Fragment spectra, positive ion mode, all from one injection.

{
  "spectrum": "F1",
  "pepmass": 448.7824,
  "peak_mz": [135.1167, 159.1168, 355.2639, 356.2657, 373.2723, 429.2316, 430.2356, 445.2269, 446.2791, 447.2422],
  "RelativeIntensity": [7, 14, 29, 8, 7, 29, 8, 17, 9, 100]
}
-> Small ions: 159.1168 C12H15+, 135.1167 C10H15+. Observed at 316 s.

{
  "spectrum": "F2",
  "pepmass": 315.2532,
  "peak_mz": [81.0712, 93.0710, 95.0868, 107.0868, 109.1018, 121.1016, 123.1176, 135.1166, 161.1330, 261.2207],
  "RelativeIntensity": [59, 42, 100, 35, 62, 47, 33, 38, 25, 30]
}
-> Ion C18H35O4+, likely [M+H]+ of C18H34O4; structure open. Observed at 354 s.
Ranked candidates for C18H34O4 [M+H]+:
  18-hydroxy-(9,10)-epoxy-octadecanoate, O=C(O)CCCCCCCC1OC1CCCCCCCCO, p=0.11
  other, p=0.89
Peaks:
  109.1018: C8H13+
  121.1016: C9H13+ (loss of C9H22O4)
  123.1176: C9H15+ (loss of C9H20O4)
  135.1166: C10H15+ (loss of C8H20O4)
  161.1330: C12H17+ (loss of C6H18O4)
  261.2207: C18H29O+ (loss of 3 H2O)

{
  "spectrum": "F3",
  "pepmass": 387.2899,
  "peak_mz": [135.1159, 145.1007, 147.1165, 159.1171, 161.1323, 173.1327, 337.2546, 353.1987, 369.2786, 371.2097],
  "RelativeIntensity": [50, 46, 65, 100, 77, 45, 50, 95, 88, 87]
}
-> Likely COC(=O)CCC(C)C1CCC2C3C(O)C(O)C4CC(O)CCC4(C)C3CCC12C or a close isomer (C25H42O5, [M+H-2H2O]+). Observed at 353 s.
Ranked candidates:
  COC(=O)CCC(C)C1CCC2C3C(O)C(O)C4CC(O)CCC4(C)C3CCC12C as [M+H-2H2O]+, p=0.22
  COC(=O)CCC(C)C1CCC2C3C(O)CC4(O)CC(O)CCC4(C)C3CCC12C as [M+H-2H2O]+, p=0.08
  COC(=O)CCC(C)C1CCC2C3CC(=O)C4CC(O)CCC4(C)C3CCC12C as [M+H-H2O]+, p=0.04
  other, p=0.66
Peaks:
  145.1007: C11H13+
  147.1165: C11H15+
  159.1171: C12H15+
  161.1323: C12H17+
  173.1327: C13H17+
  369.2786: C25H37O2+ (loss of H2O)

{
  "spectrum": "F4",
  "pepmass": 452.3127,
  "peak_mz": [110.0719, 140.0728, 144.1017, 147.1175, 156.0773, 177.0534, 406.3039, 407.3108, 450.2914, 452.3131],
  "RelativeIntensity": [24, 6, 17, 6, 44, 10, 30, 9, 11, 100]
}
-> Ion C24H42N3O5+, likely [M+H]+ of C24H41N3O5; structure open. This scan alone may not settle the call. Observed at 279 s.
Peaks:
  110.0719: C5H8N3+
  144.1017: C7H14NO2+
  147.1175: C11H15+
  156.0773: C6H10N3O2+
  177.0534: C8H7N3O2+•
  452.3131: precursor

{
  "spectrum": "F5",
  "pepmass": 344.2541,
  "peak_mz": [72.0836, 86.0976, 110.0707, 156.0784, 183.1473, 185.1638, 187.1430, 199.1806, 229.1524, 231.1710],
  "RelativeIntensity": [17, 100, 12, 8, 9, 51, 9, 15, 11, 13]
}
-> The ion is C17H34N3O4+. This scan alone may not settle the call. Observed at 218 s.

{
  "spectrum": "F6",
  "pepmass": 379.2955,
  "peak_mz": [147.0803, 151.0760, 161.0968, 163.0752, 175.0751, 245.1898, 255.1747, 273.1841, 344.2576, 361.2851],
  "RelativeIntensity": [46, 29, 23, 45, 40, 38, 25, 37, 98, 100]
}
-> Tentative composition C22H39N2O3+. Observed at 311 s.
Peaks:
  147.0803: C10H11O+
  151.0760: C9H11O2+
  161.0968: C11H13O+
  163.0752: C10H11O2+
  175.0751: C11H11O2+
  245.1898: C17H25O+ (loss of C5H14N2O2)
  344.2576: C22H34NO2+ (loss of H2O + NH3)
  361.2851: C22H37N2O2+ (loss of H2O)

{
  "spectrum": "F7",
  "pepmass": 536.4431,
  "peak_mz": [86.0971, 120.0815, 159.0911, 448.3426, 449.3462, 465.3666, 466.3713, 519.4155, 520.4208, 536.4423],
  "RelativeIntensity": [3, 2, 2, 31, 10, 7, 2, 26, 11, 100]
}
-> Ion C31H58N3O4+, likely [M+H]+ of C31H57N3O4; structure open. Class: Steroids and steroid derivatives. Observed at 242 s.
Ranked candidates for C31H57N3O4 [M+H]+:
  CC(CCC(=O)NCCCNCCCCN)C1CCC2C3C(O)C(O)C4CC(O)CCC4(C)C3CCC12C (in silico), p=0.13
  Spermidine-CA, CC(CCC(=O)NCCCNCCCCN)C1CCC2C3C(O)CC4CC(O)CCC4(C)C3CC(O)C12C (in silico), p=0.03
  other, p=0.84
Peaks:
  86.0971: C5H12N+
  120.0815: C8H10N+
  159.0911: C10H11N2+
  448.3426: C27H46NO4+ (loss of C4H12N2)
  519.4155: C31H55N2O4+ (loss of NH3)
  536.4423: precursor

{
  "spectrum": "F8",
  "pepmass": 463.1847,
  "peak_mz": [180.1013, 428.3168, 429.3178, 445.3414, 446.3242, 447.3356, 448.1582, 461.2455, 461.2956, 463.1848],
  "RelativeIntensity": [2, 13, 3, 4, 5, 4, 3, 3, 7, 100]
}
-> Tentative composition C24H28N2NaO6+. This ion alone may not settle the call. Observed at 266 s.

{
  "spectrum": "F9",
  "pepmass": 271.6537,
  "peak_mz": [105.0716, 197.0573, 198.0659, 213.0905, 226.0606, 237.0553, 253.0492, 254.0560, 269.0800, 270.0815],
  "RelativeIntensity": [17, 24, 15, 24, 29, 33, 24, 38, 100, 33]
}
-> Unknown. Observed at 306 s.

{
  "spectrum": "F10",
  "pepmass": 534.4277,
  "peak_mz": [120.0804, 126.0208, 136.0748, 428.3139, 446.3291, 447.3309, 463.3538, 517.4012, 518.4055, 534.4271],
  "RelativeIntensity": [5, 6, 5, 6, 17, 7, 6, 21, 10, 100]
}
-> Tentative composition C31H56N3O4+. This scan alone may not settle the call. Observed at 248 s.

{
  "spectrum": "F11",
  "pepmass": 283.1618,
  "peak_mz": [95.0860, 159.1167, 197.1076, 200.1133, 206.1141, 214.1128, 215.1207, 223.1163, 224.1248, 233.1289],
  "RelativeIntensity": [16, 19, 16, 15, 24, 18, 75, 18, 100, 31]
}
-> Small ions: 95.0860 C7H11+. Observed at 321 s.

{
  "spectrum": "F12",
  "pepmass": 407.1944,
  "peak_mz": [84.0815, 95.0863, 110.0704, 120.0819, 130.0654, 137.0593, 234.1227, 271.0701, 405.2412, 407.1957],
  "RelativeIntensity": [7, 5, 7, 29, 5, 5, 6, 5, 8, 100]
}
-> Ion C22H28N2NaO4+, likely [M+Na]+ of C22H28N2O4; structure open. This ion alone may not settle the call. Observed at 248 s.
Peaks:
  84.0815: C5H10N+
  95.0863: C7H11+
  130.0654: C9H8N+
  137.0593: C8H9O2+
  271.0701: C12H12N2NaO4+ (loss of C10H16)
  407.1957: precursor

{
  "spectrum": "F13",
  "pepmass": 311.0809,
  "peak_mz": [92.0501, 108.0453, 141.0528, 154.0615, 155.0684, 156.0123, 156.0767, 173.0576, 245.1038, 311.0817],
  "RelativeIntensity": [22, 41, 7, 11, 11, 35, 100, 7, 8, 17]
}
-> [M+H]+ of C12H14N4O4S, probably Sulfadimethoxine, COc1cc(NS(=O)(=O)c2ccc(N)cc2)nc(OC)n1. Observed at 260 s.
Ranked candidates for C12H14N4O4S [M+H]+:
  Sulfadimethoxine, COc1cc(NS(=O)(=O)c2ccc(N)cc2)nc(OC)n1, p=0.78
  sulphamoprine, COc1cc(OC)nc(NS(=O)(=O)c2ccc(N)cc2)n1, p=0.09
  Sulfadoxine, COc1ncnc(NS(=O)(=O)c2ccc(N)cc2)c1OC, p=0.05
  other, p=0.08
Peaks:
  92.0501: C6H6N+ (piece *c1ccc(N)cc1)
  108.0453: C6H6NO+
  154.0615: C6H8N3O2+ (piece *Nc1cc(OC)nc(OC)n1)
  155.0684: C6H9N3O2+•
  156.0123: C6H6NO2S+ (piece *S(=O)(=O)c1ccc(N)cc1)
  156.0767: C6H10N3O2+ (piece *Nc1cc(OC)nc(OC)n1)
  245.1038: C12H13N4O2+ (loss of H2O2S)
  311.0817: precursor

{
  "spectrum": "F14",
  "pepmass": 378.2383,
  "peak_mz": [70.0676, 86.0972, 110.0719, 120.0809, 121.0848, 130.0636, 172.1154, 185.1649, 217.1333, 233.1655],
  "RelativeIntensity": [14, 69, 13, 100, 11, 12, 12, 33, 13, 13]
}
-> Tentatively Phe-Leu-Val, CC(C)CC(NC(=O)C(N)Cc1ccccc1)C(=O)NC(C(=O)O)C(C)C or a related isomer (C20H31N3O4, [M+H]+). Observed at 230 s.
Peaks:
  86.0972: C5H12N+
  110.0719: C5H8N3+
  120.0809: C8H10N+
  185.1649: C10H21N2O+ (loss of C10H11NO3)
  217.1333: C13H17N2O+ (loss of C7H15NO3)
  233.1655: C14H21N2O+ (loss of C6H11NO3)

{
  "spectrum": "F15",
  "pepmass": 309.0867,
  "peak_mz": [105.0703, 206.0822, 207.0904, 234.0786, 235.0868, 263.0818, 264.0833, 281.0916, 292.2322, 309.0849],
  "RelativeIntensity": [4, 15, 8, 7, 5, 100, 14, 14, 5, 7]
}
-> [M+H]+ of C17H12N2O4, probably Flazin, O=C(O)c1cc2c([nH]c3ccccc32)c(-c2ccc(CO)o2)n1. Observed at 271 s.
Ranked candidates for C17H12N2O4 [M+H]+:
  Flazin, O=C(O)c1cc2c([nH]c3ccccc32)c(-c2ccc(CO)o2)n1, p=0.80
  other, p=0.20
Peaks:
  235.0868: C15H11N2O+ (loss of C2H2O3)
  263.0818: C16H11N2O2+ (loss of CH2O2)
  281.0916: C16H13N2O3+ (loss of CO)
  309.0849: precursor

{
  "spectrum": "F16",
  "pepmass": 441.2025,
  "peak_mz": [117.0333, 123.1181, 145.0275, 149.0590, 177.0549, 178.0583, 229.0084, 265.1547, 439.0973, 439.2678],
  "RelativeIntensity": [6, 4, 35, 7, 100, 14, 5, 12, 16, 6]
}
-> [M+H]+ of C24H28N2O6, probably Diferuloyl putrescine, COc1cc(C=CC(=O)NCCCCNC(=O)C=Cc2ccc(O)c(OC)c2)ccc1O. Observed at 271 s.
Ranked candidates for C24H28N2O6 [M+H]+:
  Diferuloyl putrescine, COc1cc(C=CC(=O)NCCCCNC(=O)C=Cc2ccc(O)c(OC)c2)ccc1O, p=0.83
  other, p=0.17
Peaks:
  117.0333: C8H5O+
  145.0275: C9H5O2+
  149.0590: C9H9O2+ (piece *C=Cc1ccc(O)c(OC)c1)
  177.0549: C10H9O3+ feruloyl acylium
  265.1547: C14H21N2O3+ (piece *NCCCCNC(=O)C=Cc1ccc(O)c(OC)c1)

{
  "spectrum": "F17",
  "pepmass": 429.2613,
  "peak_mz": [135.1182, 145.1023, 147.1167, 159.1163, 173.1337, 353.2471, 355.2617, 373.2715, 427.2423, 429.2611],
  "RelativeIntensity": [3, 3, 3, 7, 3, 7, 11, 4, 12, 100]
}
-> Ion C24H38NaO5+, likely [M+Na]+ of C24H38O5; structure open. Observed at 315 s.
Peaks:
  147.1167: C11H15+
  159.1163: C12H15+
  353.2471: C24H33O2+ (loss of H5NaO3)
  355.2617: C22H36NaO2+ (loss of C2H2O3)
  373.2715: C22H38NaO3+ (loss of C2O2)
  429.2611: precursor

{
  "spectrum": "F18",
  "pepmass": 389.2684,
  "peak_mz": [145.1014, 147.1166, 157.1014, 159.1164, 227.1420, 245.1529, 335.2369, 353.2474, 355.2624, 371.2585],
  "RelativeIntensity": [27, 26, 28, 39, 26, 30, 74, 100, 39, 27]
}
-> Tentatively CC(CCC(=O)O)C1CCC2C3C(=O)C(O)C4CC(O)CCC4(C)C3CCC12C or a related isomer (C24H38O5, [M+H-H2O]+). Observed at 313 s.
Ranked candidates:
  3,12-Diketocholanic acid, CC(CCC(=O)O)C1CCC2C3CCC4CC(=O)CCC4(C)C3CC(=O)C12C as [M+H]+, p=0.27
  CC(CCC(=O)O)C1CCC2C3C(=O)C(O)C4CC(O)CCC4(C)C3CCC12C as [M+H-H2O]+, p=0.06
  7-Ketodeoxycholic acid, CC(CCC(=O)O)C1CCC2C3C(=O)CC4CC(O)CCC4(C)C3CC(O)C12C as [M+H-H2O]+, p=0.04
  3,7-Diketocholanic acid, CC(CCC(=O)O)C1CCC2C3C(=O)CC4CC(=O)CCC4(C)C3CCC12C as [M+H]+, p=0.03
  CC(CCC(=O)O)C1CCC2C3C(=O)CC4CC(O)CCC4(C)C3C(O)CC12C as [M+H-H2O]+, p=0.03
  other, p=0.57
Peaks:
  145.1014: C11H13+
  147.1166: C11H15+
  157.1014: C12H13+
  159.1164: C12H15+
  245.1529: C16H21O2+ (loss of C8H16O2)
  335.2369: C24H31O+ (loss of 3 H2O)
  353.2474: C24H33O2+ (loss of 2 H2O)
  371.2585: C24H35O3+ (loss of H2O)

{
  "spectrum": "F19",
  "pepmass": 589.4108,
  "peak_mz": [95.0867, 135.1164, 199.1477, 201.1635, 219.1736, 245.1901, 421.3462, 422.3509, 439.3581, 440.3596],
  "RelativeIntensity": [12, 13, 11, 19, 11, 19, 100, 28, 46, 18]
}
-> Ion C35H57O7+, likely [M+H]+ of C35H56O7; structure open. Observed at 343 s.
Peaks:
  135.1164: C10H15+
  199.1477: C15H19+
  201.1635: C15H21+
  219.1736: C15H23O+
  245.1901: C17H25O+
  421.3462: C30H45O+ (loss of C5H12O6)
  439.3581: C30H47O2+ (loss of C5H10O5)

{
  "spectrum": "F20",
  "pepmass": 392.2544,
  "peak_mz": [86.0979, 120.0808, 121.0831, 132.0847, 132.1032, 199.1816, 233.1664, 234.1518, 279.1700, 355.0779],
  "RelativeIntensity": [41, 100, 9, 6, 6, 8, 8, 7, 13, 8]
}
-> Ion C21H34N3O4+, likely [M+H]+ of C21H33N3O4; structure open. This scan alone may not settle the call. Observed at 244 s.
Peaks:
  120.0808: C8H10N+
  199.1816: C11H23N2O+ (loss of C10H11NO3)
  279.1700: C15H23N2O3+ (loss of C6H11NO)

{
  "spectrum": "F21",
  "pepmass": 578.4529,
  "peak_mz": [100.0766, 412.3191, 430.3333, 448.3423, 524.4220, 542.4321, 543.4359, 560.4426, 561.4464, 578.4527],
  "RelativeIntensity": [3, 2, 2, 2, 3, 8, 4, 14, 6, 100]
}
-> Tentatively N-acetyl-spermidine-CA, CC(=O)NCCCCNCCCNC(=O)CCC(C)C1CCC2C3C(O)CC4CC(O)CCC4(C)C3CC(O)C12C or a related isomer (C33H59N3O5, [M+H]+). Class: Steroids and steroid derivatives. Observed at 284 s.
Ranked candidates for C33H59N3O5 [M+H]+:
  CC(=O)NCCCCNCCCNC(=O)CCC(C)C1CCC2C3C(O)C(O)C4CC(O)CCC4(C)C3CCC12C, p=0.25
  N-acetyl-spermidine-CA, CC(=O)NCCCCNCCCNC(=O)CCC(C)C1CCC2C3C(O)CC4CC(O)CCC4(C)C3CC(O)C12C, p=0.17
  CC(=O)NCCCNCCCCNC(=O)CCC(C)C1CCC2C3C(O)CC4CC(O)CCC4(C)C3CC(O)C12C (in silico), p=0.11
  other, p=0.47
Peaks:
  100.0766: C5H10NO+
  430.3333: C27H44NO3+ (loss of C6H16N2O2)
  448.3423: C27H46NO4+ (loss of C6H14N2O)
  524.4220: C33H54N3O2+ (loss of 3 H2O)
  542.4321: C33H56N3O3+ (loss of 2 H2O)
  560.4426: C33H58N3O4+ (loss of H2O)
  578.4527: precursor

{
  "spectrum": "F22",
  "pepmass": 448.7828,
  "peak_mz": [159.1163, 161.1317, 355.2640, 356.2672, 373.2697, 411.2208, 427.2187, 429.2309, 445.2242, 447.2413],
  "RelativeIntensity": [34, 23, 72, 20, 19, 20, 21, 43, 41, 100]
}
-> Small ions: 159.1163 C12H15+. Observed at 312 s.

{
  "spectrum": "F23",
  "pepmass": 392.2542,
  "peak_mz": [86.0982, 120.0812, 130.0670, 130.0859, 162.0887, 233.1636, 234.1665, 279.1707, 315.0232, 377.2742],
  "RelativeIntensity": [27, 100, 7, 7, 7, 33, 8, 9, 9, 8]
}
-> Ion C21H34N3O4+, likely [M+H]+ of C21H33N3O4; structure open. This scan alone may not settle the call. Observed at 249 s.
Peaks:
  120.0812: C8H10N+
  130.0859: C6H12NO2+
  279.1707: C15H23N2O3+ (loss of C6H11NO)

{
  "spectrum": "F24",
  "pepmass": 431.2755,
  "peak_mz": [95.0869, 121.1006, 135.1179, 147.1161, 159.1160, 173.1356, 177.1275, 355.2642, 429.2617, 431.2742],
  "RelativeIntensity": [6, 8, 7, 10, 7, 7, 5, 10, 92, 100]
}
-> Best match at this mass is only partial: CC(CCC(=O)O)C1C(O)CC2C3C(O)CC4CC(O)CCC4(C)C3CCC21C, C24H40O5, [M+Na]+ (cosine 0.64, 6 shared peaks). Formula candidates: C24H40NaO5+ 0.47. Small ions: 121.1006 C9H13+. Observed at 321 s.

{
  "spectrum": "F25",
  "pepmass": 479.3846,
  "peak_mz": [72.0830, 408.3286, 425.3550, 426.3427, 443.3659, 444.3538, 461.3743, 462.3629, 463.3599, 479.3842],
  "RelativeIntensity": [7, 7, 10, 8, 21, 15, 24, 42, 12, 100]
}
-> Losses from the precursor: H2O to 461.3743. Observed at 259 s.

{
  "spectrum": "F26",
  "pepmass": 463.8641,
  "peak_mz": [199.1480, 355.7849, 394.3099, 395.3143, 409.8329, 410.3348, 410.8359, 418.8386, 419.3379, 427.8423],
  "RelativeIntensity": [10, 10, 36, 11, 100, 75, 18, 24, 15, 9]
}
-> Losses from the precursor: 3 H2O to 409.8329. Observed at 347 s.

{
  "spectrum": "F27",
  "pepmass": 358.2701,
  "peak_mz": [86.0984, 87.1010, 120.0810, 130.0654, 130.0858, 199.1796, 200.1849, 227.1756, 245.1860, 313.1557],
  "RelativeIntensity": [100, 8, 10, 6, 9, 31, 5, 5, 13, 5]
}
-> The ion is C18H36N3O4+. This scan alone may not settle the call. Much of the strong signal is not assigned to this ion. Observed at 236 s.

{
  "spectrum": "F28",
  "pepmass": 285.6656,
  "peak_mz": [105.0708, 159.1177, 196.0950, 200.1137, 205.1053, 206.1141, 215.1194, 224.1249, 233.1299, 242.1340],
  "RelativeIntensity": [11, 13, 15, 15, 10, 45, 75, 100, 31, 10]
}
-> No confident match or formula. Observed at 322 s.

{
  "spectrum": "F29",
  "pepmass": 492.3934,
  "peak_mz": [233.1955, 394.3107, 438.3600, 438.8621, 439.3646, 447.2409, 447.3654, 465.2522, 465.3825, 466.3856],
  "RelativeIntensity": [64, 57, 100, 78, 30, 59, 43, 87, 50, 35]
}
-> Losses from the precursor: HCN to 465.3825. Observed at 320 s.

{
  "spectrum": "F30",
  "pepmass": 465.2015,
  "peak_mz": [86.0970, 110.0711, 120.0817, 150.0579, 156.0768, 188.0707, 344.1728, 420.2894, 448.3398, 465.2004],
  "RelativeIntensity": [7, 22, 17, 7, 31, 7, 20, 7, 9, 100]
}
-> Ion C24H30N2NaO6+, likely [M+Na]+ of C24H30N2O6; structure open. This ion alone may not settle the call. Observed at 257 s.
Peaks:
  86.0970: C5H12N+
  120.0817: C8H10N+
  188.0707: C11H10NO2+
  344.1728: C19H24N2O4+•
  465.2004: precursor

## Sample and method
Sample origin: Mus musculus
Acquired on: maXis
Preparation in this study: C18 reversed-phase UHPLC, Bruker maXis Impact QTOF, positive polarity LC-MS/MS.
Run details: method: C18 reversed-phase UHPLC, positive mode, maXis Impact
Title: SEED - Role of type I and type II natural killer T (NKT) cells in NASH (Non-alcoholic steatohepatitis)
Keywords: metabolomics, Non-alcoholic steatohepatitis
